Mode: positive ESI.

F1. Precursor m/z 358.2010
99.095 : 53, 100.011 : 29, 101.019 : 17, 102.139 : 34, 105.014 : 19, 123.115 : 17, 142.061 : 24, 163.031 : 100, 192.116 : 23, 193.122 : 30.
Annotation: Composition C21H28NO4+; not identified further. This scan alone may not settle the call. Some main peaks are unassigned, so the spectrum may be mixed. tR 12.4 min.

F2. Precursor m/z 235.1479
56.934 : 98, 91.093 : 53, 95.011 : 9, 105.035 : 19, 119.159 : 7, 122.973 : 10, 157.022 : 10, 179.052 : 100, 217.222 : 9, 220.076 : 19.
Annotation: Best ion formula, uncertain: C18H19+. This scan alone may not settle the call. tR 12.5 min.

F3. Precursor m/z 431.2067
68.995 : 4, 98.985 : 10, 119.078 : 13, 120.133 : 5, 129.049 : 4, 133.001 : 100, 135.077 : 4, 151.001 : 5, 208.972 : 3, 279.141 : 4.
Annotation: Composition C24H31O7+; not identified further. This scan alone may not settle the call. Some main peaks are unassigned, so the spectrum may be mixed. tR 12.5 min.

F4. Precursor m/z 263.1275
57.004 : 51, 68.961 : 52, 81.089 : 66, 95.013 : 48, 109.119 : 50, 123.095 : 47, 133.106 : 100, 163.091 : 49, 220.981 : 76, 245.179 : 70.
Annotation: Best ion formula, uncertain: C15H19O4+. This scan alone may not settle the call. Some main peaks are unassigned, so the spectrum may be mixed. tR 12.5 min.

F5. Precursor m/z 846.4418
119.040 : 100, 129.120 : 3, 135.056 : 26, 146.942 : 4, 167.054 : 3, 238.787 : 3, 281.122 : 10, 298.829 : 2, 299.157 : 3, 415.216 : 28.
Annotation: Best ion formula, uncertain: C48H64NO12+. Another ion of the same compound would help confirm this. Some main peaks are unassigned, so the spectrum may be mixed. tR 12.5 min.

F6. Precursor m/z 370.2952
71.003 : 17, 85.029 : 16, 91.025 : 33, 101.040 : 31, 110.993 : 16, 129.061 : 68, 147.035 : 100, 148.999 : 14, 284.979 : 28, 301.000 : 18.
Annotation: Composition C21H40NO4+; not identified further. This scan alone may not settle the call. Some main peaks are unassigned, so the spectrum may be mixed. tR 12.5 min.

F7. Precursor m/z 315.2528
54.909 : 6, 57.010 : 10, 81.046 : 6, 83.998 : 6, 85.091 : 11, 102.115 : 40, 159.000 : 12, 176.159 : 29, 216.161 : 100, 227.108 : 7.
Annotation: Best ion formula, uncertain: C18H35O4+. This scan alone may not settle the call. Some main peaks are unassigned, so the spectrum may be mixed. tR 12.5 min.

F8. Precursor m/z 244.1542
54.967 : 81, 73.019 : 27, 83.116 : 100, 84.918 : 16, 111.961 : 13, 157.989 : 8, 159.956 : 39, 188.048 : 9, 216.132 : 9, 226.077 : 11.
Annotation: Best ion formula, uncertain: C12H22NO4+. Some main peaks are unassigned, so the spectrum may be mixed. tR 12.5 min.

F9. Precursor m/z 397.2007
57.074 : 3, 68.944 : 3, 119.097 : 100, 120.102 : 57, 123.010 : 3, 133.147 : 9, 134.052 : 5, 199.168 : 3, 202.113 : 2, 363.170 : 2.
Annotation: Composition C24H29O5+; not identified further. This scan alone may not settle the call. Some main peaks are unassigned, so the spectrum may be mixed. tR 12.5 min.

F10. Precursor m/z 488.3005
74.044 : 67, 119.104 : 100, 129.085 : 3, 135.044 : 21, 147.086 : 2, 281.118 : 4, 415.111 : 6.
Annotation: Best ion formula, uncertain: C28H42NO6+. This scan alone may not settle the call. Some main peaks are unassigned, so the spectrum may be mixed. tR 12.5 min.

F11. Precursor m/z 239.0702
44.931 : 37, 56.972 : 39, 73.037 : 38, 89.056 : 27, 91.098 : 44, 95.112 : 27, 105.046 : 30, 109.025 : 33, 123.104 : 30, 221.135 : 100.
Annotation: No confident formula. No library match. tR 12.5 min.

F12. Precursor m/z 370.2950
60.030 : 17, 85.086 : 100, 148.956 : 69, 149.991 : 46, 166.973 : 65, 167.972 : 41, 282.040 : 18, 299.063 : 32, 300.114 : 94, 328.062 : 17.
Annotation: Best ion formula, uncertain: C21H40NO4+. Some main peaks are unassigned, so the spectrum may be mixed. tR 12.5 min.

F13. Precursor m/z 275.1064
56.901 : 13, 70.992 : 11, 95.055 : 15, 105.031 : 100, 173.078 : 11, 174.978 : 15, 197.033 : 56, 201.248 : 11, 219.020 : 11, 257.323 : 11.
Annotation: Composition C19H15O2+; not identified further. This scan alone may not settle the call. Some main peaks are unassigned, so the spectrum may be mixed. tR 12.5 min.

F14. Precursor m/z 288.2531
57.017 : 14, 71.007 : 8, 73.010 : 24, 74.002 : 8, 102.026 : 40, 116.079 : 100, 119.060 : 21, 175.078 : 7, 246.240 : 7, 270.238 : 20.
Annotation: Best ion formula, uncertain: C16H34NO3+. tR 12.5 min.

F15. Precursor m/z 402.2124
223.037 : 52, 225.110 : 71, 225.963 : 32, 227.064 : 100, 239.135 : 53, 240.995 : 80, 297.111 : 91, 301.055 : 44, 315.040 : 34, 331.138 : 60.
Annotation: Best ion formula, uncertain: C19H32NO8+. Some main peaks are unassigned, so the spectrum may be mixed. tR 12.5 min.

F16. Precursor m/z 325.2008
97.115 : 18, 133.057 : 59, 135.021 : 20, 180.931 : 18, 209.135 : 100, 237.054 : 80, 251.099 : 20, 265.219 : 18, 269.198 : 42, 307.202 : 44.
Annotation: Best ion formula, uncertain: C18H29O5+. This scan alone may not settle the call. Some main peaks are unassigned, so the spectrum may be mixed. tR 12.5 min.

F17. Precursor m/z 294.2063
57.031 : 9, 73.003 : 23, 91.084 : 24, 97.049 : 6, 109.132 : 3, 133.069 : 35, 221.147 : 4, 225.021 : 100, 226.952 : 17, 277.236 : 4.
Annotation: Best ion formula, uncertain: C17H28NO3+. Some main peaks are unassigned, so the spectrum may be mixed. tR 12.5 min.

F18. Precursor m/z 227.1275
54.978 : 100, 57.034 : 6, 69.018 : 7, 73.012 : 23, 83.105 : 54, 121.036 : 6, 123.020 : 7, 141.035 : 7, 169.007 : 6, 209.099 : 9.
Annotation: Composition C12H19O4+; not identified further. This scan alone may not settle the call. Some main peaks are unassigned, so the spectrum may be mixed. tR 12.5 min.

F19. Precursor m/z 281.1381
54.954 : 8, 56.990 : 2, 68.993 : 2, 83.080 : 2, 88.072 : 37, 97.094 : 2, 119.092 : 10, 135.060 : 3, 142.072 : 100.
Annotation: Composition C15H21O5+; not identified further. This scan alone may not settle the call. Some main peaks are unassigned, so the spectrum may be mixed. tR 12.5 min.

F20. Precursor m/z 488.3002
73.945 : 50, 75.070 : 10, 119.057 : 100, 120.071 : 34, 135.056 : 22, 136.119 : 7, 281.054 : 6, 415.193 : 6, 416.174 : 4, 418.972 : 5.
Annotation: Best ion formula, uncertain: C28H42NO6+. This scan alone may not settle the call. Some main peaks are unassigned, so the spectrum may be mixed. tR 12.5 min.

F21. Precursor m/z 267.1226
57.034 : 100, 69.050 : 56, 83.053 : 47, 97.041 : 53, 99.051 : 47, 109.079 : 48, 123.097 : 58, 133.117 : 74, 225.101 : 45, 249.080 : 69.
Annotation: Best ion formula, uncertain: C14H19O5+. Some main peaks are unassigned, so the spectrum may be mixed. tR 12.5 min.

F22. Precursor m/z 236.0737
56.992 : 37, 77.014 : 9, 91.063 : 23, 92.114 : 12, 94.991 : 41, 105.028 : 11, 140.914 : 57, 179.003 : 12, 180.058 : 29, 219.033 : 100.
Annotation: Composition C12H14NO2S+; not identified further. This scan alone may not settle the call. tR 12.5 min.

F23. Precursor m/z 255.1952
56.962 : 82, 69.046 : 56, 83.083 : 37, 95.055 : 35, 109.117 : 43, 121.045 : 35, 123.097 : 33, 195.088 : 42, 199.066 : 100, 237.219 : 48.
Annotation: No confident formula. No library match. tR 12.5 min.

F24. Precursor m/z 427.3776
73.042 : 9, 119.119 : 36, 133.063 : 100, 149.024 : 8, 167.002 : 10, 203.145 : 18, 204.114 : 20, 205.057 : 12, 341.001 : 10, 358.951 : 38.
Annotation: Composition C26H51O4+; not identified further. This scan alone may not settle the call. Some main peaks are unassigned, so the spectrum may be mixed. tR 12.5 min.

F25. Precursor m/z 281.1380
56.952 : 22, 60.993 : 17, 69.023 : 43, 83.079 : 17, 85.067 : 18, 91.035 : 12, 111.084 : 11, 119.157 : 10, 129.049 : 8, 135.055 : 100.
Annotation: Composition C15H21O5+; not identified further. This scan alone may not settle the call. Some main peaks are unassigned, so the spectrum may be mixed. tR 12.5 min.

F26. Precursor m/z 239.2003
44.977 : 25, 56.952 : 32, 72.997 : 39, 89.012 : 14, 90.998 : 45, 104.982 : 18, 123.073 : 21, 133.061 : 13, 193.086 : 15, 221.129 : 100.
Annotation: Best ion formula, uncertain: C15H27O2+. Some main peaks are unassigned, so the spectrum may be mixed. tR 12.5 min.

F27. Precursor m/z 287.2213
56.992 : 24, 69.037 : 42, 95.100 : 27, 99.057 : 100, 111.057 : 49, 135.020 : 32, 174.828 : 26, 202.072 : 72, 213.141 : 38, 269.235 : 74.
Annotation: No confident formula. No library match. tR 12.4 min.

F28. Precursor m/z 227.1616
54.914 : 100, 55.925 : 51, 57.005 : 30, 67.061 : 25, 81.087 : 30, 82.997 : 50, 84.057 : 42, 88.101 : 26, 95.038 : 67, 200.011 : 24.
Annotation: No confident formula. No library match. tR 12.5 min.

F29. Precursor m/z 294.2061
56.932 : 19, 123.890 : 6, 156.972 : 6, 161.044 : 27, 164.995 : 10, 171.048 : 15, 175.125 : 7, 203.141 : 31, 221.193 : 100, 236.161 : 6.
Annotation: Best ion formula, uncertain: C17H28NO3+. Some main peaks are unassigned, so the spectrum may be mixed. tR 12.5 min.

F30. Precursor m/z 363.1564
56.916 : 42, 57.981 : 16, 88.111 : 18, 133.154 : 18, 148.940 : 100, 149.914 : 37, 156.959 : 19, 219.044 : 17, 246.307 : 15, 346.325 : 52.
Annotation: Best ion formula, uncertain: C21H24NaO4+. Another ion of the same compound would help confirm this. Some main peaks are unassigned, so the spectrum may be mixed. tR 12.5 min.

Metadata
Species: Homo sapiens
Instrument: Orbitrap Eclipse
Sample: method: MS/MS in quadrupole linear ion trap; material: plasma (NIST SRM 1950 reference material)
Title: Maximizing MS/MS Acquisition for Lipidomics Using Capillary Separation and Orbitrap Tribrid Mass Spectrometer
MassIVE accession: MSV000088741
